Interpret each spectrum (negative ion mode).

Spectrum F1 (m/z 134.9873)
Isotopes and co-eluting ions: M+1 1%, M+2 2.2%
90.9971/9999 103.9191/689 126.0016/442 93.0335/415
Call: Ion formula probably C2H3N2O3S-. (p = 0.86). RT = 0.6 min Collision energy 30.

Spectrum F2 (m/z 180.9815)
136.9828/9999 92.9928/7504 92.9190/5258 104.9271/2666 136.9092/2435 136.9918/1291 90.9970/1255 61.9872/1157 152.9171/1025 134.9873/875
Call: Likely inorganic or metal-containing ion. (p = 0.80) The spectrum may be mixed. RT = 0.6 min Collision energy 30.

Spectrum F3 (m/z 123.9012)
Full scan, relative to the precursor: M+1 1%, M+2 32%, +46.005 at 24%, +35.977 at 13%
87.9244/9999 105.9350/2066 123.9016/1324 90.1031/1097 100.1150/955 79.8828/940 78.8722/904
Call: Likely inorganic or metal-containing ion. (p = 0.65). RT = 0.7 min Collision energy 30.

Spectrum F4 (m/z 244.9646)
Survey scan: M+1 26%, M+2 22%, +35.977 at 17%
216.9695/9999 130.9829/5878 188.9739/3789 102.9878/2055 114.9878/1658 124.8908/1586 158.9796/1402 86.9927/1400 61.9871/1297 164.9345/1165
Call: Likely inorganic or metal-containing ion. (p = 0.80). RT = 0.7 min Collision energy 30.

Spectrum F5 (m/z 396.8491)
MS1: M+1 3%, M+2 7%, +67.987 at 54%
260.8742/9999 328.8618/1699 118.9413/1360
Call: Likely inorganic or metal-containing ion. (p = 0.80). RT = 0.8 min Collision energy 30.

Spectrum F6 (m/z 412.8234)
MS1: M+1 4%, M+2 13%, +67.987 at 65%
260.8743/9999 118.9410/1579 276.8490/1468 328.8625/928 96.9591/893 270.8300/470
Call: Likely inorganic or metal-containing ion. (p = 0.65). RT = 0.8 min Collision energy 30.

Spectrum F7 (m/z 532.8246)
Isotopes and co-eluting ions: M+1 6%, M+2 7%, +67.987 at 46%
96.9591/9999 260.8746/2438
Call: Likely inorganic or metal-containing ion. (p = 0.65). RT = 0.8 min Collision energy 30.

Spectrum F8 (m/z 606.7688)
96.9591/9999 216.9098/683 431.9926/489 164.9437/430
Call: Likely inorganic or metal-containing ion. (p = 0.65). RT = 0.8 min Collision energy 30.

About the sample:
Organism or sample type: Homo sapiens
MS platform: Thermo Q Exactive Orbitrap
Material: cultured cells
Method: negative mode, reversed phase
Time: 24 h
Strain: T24 bladder cancer cell line
Run details: chromatography: Reversed phase; Acquity UPLC HSS T3 (150 x 2.1mm,1.8um); sample source: T24 cells
Project: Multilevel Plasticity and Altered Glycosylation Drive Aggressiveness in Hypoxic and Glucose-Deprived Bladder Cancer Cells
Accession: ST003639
